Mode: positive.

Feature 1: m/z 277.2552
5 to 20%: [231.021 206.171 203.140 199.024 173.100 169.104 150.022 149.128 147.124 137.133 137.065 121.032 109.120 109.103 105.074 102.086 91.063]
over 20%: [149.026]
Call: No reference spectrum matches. No formula scored well. Low-mass fragments fit 109.103 C8H13+. tR 11.8 min.

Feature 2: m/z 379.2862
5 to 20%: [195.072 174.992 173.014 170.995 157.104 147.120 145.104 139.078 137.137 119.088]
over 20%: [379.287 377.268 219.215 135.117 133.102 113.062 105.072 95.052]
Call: Tentative composition C23H39O4+. This scan alone may not settle the call. Much of the strong signal is not assigned to this ion. tR 11.9 min.

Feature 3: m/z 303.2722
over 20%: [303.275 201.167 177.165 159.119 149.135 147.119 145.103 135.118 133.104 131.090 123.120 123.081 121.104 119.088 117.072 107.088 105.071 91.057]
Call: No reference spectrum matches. No formula scored well. Low-mass fragments fit 135.118 C10H15+. tR 11.9 min.

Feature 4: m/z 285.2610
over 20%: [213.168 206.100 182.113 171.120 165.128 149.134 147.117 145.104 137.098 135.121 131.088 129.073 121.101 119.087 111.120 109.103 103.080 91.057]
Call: Tentative composition C21H33+. This scan alone may not settle the call. Much of the strong signal is not assigned to this ion. tR 11.9 min.

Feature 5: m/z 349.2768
5 to 20%: [287.253 251.166 [C15H23O3+ (C7H14 lost)] 207.186 193.165 179.067 179.022 177.093 152.993 151.117 121.065 [C8H9O+] 109.103 [C8H13+] 109.067 107.087 [C8H11+] 91.059]
over 20%: [349.279 180.152 179.145 [C12H19O+] 123.082 [C8H11O+]]
Call: Ion C22H37O3+, likely [M+H]+ of C22H36O3; structure open. This scan alone may not settle the call. tR 11.9 min.
Chance of each structure for C22H36O3 [M+H]+: 12,15-Epoxy-13,14-dimethyleicosa-10,12,14-trienoic acid, CCCCCc1oc(C=CCCCCCCCCC(=O)O)c(C)c1C (0.45); 10-(4-octylfuran-3-yl)dec-8-enoic acid, CCCCCCCCc1cocc1CC=CCCCCCCC(=O)O (0.04); something else (0.51)

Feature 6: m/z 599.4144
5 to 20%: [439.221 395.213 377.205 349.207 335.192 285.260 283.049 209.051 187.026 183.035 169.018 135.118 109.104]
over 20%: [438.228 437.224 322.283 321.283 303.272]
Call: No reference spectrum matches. No formula scored well. Low-mass fragments fit 135.118 C10H15+. tR 12.0 min.

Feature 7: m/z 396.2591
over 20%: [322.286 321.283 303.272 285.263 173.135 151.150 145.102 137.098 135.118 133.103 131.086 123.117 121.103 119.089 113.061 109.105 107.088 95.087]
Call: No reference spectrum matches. No formula scored well. Low-mass fragments fit 151.150 C11H19+, 135.118 C10H15+, 95.087 C7H11+. tR 12.2 min.

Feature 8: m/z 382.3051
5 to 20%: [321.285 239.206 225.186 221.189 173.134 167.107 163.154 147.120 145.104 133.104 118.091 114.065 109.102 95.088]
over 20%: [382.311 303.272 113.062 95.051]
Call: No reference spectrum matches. No formula scored well. Low-mass fragments fit 163.154 C6H19N4O+, 109.102 C8H13+, 95.051 C6H7O+. tR 12.3 min.

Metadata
Organism or sample type: Homo sapiens
Instrument: maXis
Study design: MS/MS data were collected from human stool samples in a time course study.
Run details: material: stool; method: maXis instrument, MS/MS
Study: Human Stool Study from Human Stool
Keywords: Human, Time Course, Stool
Repository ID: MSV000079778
